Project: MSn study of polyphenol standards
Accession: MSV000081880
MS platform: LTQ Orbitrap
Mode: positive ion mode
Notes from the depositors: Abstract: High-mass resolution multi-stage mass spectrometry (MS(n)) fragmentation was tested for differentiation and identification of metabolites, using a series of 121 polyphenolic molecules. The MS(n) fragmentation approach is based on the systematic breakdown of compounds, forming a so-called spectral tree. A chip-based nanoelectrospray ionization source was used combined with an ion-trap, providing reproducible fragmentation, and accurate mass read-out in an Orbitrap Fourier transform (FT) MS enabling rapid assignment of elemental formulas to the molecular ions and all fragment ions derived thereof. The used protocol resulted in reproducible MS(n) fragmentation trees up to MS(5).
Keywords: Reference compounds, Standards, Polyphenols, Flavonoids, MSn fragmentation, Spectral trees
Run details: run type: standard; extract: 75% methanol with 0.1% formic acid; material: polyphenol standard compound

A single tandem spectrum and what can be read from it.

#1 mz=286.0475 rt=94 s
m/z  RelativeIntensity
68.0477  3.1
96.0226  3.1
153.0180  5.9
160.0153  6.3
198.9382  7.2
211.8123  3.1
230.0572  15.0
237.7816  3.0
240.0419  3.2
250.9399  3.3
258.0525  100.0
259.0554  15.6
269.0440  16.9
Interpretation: Tentative formulas, best first: C10H12N3O5S+, score 0.81. If right, neutral C10H11N3O5S, [M+H]+. If C10H12N3O5S+: main product ions: 258.0525 C9H12N3O4S+, 230.0572 C8H12N3O3S+, 153.0180 C7H5O4+. Neutral losses: CO to 258.0525.
